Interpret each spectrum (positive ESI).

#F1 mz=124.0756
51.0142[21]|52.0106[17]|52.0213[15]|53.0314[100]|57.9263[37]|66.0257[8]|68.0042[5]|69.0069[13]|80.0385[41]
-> The ion is C7H10NO+. Some main peaks are unassigned, so the spectrum may be mixed. RT 0.5 min.

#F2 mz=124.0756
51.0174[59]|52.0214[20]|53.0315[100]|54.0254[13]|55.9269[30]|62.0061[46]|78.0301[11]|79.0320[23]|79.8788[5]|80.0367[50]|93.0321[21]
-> The ion is C7H10NO+. Some main peaks are unassigned, so the spectrum may be mixed. RT 0.5 min.

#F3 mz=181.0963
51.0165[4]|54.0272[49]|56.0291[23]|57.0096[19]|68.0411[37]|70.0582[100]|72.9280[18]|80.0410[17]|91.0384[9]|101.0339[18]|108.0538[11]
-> Best ion formula, uncertain: C9H13N2O2+. A better scan would help confirm this. Some main peaks are unassigned, so the spectrum may be mixed. RT 0.5 min.

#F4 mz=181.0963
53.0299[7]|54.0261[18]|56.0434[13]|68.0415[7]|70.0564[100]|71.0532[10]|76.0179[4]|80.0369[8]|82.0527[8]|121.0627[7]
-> The ion is C9H13N2O2+. A better scan would help confirm this. Some main peaks are unassigned, so the spectrum may be mixed. RT 0.5 min.

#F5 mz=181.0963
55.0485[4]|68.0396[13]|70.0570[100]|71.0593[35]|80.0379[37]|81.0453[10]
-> The ion is C9H13N2O2+. A better scan would help confirm this. Some main peaks are unassigned, so the spectrum may be mixed. RT 0.6 min.

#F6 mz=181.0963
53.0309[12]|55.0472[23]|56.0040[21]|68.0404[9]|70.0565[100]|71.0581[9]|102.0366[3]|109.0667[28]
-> Best ion formula, uncertain: C9H13N2O2+. A better scan would help confirm this. Some main peaks are unassigned, so the spectrum may be mixed. RT 0.6 min.

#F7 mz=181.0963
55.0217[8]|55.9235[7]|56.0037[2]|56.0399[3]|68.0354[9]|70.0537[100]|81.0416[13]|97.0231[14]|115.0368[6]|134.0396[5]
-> Best ion formula, uncertain: C9H13N2O2+. A better scan would help confirm this. Estimated probability 0.84. RT 0.6 min.

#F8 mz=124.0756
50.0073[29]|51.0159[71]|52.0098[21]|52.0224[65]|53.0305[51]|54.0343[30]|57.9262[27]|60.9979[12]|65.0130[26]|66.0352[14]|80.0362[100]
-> Ion C7H10NO+, likely [M+H]+ of C7H9NO; structure open. Some main peaks are unassigned, so the spectrum may be mixed. RT 0.6 min.

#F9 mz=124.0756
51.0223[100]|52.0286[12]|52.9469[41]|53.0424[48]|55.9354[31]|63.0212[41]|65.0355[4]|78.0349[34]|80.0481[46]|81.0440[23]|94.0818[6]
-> Ion C7H10NO+, likely [M+H]+ of C7H9NO; structure open. A better scan would help confirm this. Estimated probability 0.91. RT 0.6 min.
Assigned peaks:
- 51.0223 C4H3+ loss of C3H7NO
- 63.0212 C5H3+ loss of C2H7NO
- 78.0349 C5H4N+ loss of C2H6O
- 80.0481 C5H6N+ loss of C2H4O

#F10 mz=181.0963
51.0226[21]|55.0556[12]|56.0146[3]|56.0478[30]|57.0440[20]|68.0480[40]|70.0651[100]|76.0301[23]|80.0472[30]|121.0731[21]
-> Best ion formula, uncertain: C9H13N2O2+. Estimated probability 0.86. RT 0.6 min.
Assigned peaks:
- 51.0226 C4H3+
- 55.0556 C4H7+
- 56.0478 C3H6N+
- 57.0440 C2H5N2+
- 68.0480 C4H6N+
- 70.0651 C4H8N+

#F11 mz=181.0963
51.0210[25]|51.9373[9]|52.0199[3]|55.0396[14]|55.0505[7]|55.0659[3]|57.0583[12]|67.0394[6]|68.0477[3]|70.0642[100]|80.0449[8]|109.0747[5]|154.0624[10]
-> The ion is C9H13N2O2+. A better scan would help confirm this. Estimated probability 0.98. RT 0.6 min.
Assigned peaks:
- 70.0642 C4H8N+
- 109.0747 C6H9N2+ loss of C3H4O2

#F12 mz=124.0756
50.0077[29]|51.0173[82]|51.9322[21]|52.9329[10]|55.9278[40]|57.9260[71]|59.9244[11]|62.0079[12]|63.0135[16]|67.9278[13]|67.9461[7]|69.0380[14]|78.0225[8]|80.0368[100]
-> Best ion formula, uncertain: C7H10NO+. Some main peaks are unassigned, so the spectrum may be mixed. RT 0.6 min.

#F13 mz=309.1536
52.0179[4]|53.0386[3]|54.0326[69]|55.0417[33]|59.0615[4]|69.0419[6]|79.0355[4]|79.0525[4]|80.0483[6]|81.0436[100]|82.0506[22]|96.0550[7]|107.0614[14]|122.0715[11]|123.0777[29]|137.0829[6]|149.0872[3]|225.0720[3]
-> Low-mass fragments fit 54.0326 C3H4N+. Formula candidates: C14H21N4O4+ (82% of fragment height). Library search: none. RT 0.6 min.

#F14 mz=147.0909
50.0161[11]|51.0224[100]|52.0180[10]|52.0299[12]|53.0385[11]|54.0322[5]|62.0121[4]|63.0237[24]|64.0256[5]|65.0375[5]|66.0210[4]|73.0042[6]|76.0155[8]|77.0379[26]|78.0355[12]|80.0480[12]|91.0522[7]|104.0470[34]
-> Tentatively Dimethylbenzimidazole, Cc1cc2nc[nH]c2cc1C (C9H10N2, [M+H]+). Estimated probability 0.52. RT 0.7 min.
Assigned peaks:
- 51.0224 C4H3+ loss of C5H8N2
- 52.0180 C3H2N+ loss of C6H9N
- 53.0385 C4H5+ loss of C5H6N2
- 54.0322 C3H4N+ loss of C6H7N
- 63.0237 C5H3+ loss of C4H8N2
- 65.0375 C5H5+ loss of C4H6N2
- 77.0379 C6H5+ loss of C3H6N2
- 80.0480 C5H6N+ loss of C4H5N
Possible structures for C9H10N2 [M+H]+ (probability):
- Dimethylbenzimidazole, Cc1cc2nc[nH]c2cc1C 52%
- 1,3-Dimethylpyrrolo[1,2-a]pyrazine, Cc1cn2cccc2c(C)n1 6%
- 3,4-Dimethylpyrrolo[1,2-a]pyrazine, Cc1ncc2cccn2c1C 5%
- not listed 37%

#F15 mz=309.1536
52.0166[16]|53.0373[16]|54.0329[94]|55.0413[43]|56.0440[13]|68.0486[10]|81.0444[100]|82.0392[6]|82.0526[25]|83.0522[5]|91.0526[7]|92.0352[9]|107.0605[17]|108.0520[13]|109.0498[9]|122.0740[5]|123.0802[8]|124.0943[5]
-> Low-mass fragments fit 54.0329 C3H4N+, 52.0166 C3H2N+. Formula candidates: C14H21N4O4+ (84% of fragment height). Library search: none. RT 0.7 min.

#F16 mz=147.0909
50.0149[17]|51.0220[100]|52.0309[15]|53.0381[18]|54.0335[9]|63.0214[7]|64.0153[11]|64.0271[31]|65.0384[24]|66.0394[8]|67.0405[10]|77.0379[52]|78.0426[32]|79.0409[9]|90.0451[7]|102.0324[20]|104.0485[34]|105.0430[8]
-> Tentatively Dimethylbenzimidazole, Cc1cc2nc[nH]c2cc1C (C9H10N2, [M+H]+). Estimated probability 0.70. RT 0.7 min.
Assigned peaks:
- 51.0220 C4H3+ loss of C5H8N2
- 53.0381 C4H5+ loss of C5H6N2
- 54.0335 C3H4N+ loss of C6H7N
- 63.0214 C5H3+ loss of C4H8N2
- 65.0384 C5H5+ loss of C4H6N2
- 77.0379 C6H5+ loss of C3H6N2
- 102.0324 C7H4N+ loss of C2H7N
- 104.0485 C7H6N+ loss of C2H5N
- 105.0430 C6H5N2+ loss of C3H6
Possible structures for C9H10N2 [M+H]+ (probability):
- Dimethylbenzimidazole, Cc1cc2nc[nH]c2cc1C 70%
- not listed 30%

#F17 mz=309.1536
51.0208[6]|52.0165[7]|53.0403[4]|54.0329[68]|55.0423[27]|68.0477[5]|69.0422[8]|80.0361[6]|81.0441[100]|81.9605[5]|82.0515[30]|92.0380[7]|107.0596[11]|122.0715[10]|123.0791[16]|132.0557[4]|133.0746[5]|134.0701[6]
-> Low-mass fragments fit 54.0329 C3H4N+, 52.0165 C3H2N+. Formula candidates: C14H21N4O4+ (86% of fragment height). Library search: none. RT 0.7 min.

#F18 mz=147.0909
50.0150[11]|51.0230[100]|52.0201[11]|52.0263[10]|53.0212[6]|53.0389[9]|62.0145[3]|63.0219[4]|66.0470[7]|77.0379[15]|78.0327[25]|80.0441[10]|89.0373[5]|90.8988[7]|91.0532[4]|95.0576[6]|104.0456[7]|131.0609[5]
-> Tentatively Dimethylbenzimidazole, Cc1cc2nc[nH]c2cc1C (C9H10N2, [M+H]+). Estimated probability 0.51. RT 0.7 min.
Assigned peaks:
- 51.0230 C4H3+ loss of C5H8N2
- 53.0389 C4H5+ loss of C5H6N2
- 63.0219 C5H3+ loss of C4H8N2
- 77.0379 C6H5+ loss of C3H6N2
- 78.0327 C5H4N+ loss of C4H7N
- 89.0373 C7H5+ loss of C2H6N2
- 131.0609 C8H7N2+ loss of CH4
Possible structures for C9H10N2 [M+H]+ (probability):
- Dimethylbenzimidazole, Cc1cc2nc[nH]c2cc1C 51%
- 1,3-Dimethylpyrrolo[1,2-a]pyrazine, Cc1cn2cccc2c(C)n1 6%
- 3,4-Dimethylpyrrolo[1,2-a]pyrazine, Cc1ncc2cccn2c1C 5%
- not listed 38%

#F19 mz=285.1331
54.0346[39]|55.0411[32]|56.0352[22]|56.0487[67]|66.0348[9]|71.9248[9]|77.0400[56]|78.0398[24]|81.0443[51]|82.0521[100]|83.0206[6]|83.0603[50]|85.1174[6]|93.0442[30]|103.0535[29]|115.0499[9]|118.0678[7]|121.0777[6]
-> Low-mass fragments fit 83.0603 C4H7N2+, 66.0348 C4H4N+, 56.0487 C3H6N+, 54.0346 C3H4N+. No confident formula. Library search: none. RT 0.7 min.

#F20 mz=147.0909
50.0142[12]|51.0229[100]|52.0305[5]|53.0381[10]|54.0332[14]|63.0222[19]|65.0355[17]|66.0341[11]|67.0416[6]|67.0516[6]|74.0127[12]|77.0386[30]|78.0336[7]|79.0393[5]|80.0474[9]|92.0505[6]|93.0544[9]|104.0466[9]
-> Tentatively Dimethylbenzimidazole, Cc1cc2nc[nH]c2cc1C (C9H10N2, [M+H]+). Estimated probability 0.51. RT 0.7 min.
Assigned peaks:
- 51.0229 C4H3+ loss of C5H8N2
- 53.0381 C4H5+ loss of C5H6N2
- 54.0332 C3H4N+ loss of C6H7N
- 63.0222 C5H3+ loss of C4H8N2
- 66.0341 C4H4N+ loss of C5H7N
- 77.0386 C6H5+ loss of C3H6N2
- 78.0336 C5H4N+ loss of C4H7N
- 92.0505 C6H6N+ loss of C3H5N
Possible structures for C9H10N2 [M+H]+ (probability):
- Dimethylbenzimidazole, Cc1cc2nc[nH]c2cc1C 51%
- 1,3-Dimethylpyrrolo[1,2-a]pyrazine, Cc1cn2cccc2c(C)n1 6%
- 3,4-Dimethylpyrrolo[1,2-a]pyrazine, Cc1ncc2cccn2c1C 5%
- not listed 38%

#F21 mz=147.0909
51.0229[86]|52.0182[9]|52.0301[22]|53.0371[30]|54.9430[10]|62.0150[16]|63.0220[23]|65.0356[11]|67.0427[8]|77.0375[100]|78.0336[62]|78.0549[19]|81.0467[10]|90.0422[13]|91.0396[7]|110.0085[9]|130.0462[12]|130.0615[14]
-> Tentatively Dimethylbenzimidazole, Cc1cc2nc[nH]c2cc1C (C9H10N2, [M+H]+). Estimated probability 0.50. RT 0.7 min.
Assigned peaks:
- 51.0229 C4H3+ loss of C5H8N2
- 52.0182 C3H2N+ loss of C6H9N
- 53.0371 C4H5+ loss of C5H6N2
- 63.0220 C5H3+ loss of C4H8N2
- 77.0375 C6H5+ loss of C3H6N2
- 78.0336 C5H4N+ loss of C4H7N
Possible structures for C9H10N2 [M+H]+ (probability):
- Dimethylbenzimidazole, Cc1cc2nc[nH]c2cc1C 50%
- 1,3-Dimethylpyrrolo[1,2-a]pyrazine, Cc1cn2cccc2c(C)n1 6%
- 3,4-Dimethylpyrrolo[1,2-a]pyrazine, Cc1ncc2cccn2c1C 5%
- not listed 39%

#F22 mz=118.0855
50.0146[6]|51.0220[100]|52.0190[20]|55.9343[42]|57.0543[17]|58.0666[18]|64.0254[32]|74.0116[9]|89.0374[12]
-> The ion is C5H12NO2+. A better scan would help confirm this. Some main peaks are unassigned, so the spectrum may be mixed. RT 0.7 min.

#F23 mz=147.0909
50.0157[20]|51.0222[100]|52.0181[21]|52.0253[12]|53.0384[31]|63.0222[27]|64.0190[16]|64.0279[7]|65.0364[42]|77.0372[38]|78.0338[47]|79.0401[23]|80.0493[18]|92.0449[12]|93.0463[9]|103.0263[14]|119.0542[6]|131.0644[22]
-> Tentatively Dimethylbenzimidazole, Cc1cc2nc[nH]c2cc1C (C9H10N2, [M+H]+). Estimated probability 0.51. RT 0.7 min.
Assigned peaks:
- 51.0222 C4H3+ loss of C5H8N2
- 52.0181 C3H2N+ loss of C6H9N
- 53.0384 C4H5+ loss of C5H6N2
- 63.0222 C5H3+ loss of C4H8N2
- 64.0190 C4H2N+ loss of C5H9N
- 77.0372 C6H5+ loss of C3H6N2
- 78.0338 C5H4N+ loss of C4H7N
- 80.0493 C5H6N+ loss of C4H5N
Possible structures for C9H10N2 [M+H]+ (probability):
- Dimethylbenzimidazole, Cc1cc2nc[nH]c2cc1C 51%
- 1,3-Dimethylpyrrolo[1,2-a]pyrazine, Cc1cn2cccc2c(C)n1 6%
- 3,4-Dimethylpyrrolo[1,2-a]pyrazine, Cc1ncc2cccn2c1C 5%
- not listed 38%

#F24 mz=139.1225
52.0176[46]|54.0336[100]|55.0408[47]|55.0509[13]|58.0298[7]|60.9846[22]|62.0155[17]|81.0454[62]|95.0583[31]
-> The ion is C8H15N2+. A better scan would help confirm this. Estimated probability 0.95. RT 0.7 min.
Assigned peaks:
- 52.0176 C3H2N+ loss of C5H13N
- 54.0336 C3H4N+ loss of C5H11N
- 81.0454 C4H5N2+ loss of C4H10
Possible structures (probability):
- C4mim, CCCCn1cc[n+](C)c1 as [M]+ 30%
- 4-butyl-1-methylimidazole, CCCCc1cn(C)cn1 as [M+H]+ 8%
- not listed 62%

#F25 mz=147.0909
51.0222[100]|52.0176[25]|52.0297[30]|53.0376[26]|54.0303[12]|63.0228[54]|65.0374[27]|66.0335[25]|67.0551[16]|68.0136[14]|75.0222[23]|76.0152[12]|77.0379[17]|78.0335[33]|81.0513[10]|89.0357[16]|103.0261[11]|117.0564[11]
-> Ion C9H11N2+, likely [M+H]+ of C9H10N2; structure open. Estimated probability 0.78. RT 0.7 min.
Assigned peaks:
- 51.0222 C4H3+ loss of C5H8N2
- 52.0176 C3H2N+ loss of C6H9N
- 53.0376 C4H5+ loss of C5H6N2
- 63.0228 C5H3+ loss of C4H8N2
- 65.0374 C5H5+ loss of C4H6N2
- 66.0335 C4H4N+ loss of C5H7N
- 67.0551 C5H7+ loss of C4H4N2
- 77.0379 C6H5+ loss of C3H6N2
- 78.0335 C5H4N+ loss of C4H7N
Possible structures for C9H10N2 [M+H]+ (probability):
- Dimethylbenzimidazole, Cc1cc2nc[nH]c2cc1C 50%
- 1,3-Dimethylpyrrolo[1,2-a]pyrazine, Cc1cn2cccc2c(C)n1 6%
- 3,4-Dimethylpyrrolo[1,2-a]pyrazine, Cc1ncc2cccn2c1C 5%
- not listed 39%

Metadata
Species: Antarctic bacteria
Instrument: Agilent QTOF
Study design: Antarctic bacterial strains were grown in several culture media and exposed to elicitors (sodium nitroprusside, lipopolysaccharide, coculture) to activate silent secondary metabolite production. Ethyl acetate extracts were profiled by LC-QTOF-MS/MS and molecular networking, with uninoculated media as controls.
Treatment: lipopolysaccharide (LPS)
Medium: YES
Dataset: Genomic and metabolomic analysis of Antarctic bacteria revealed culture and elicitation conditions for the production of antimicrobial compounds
Tags: Metabolome, Antarctic, Bacteria
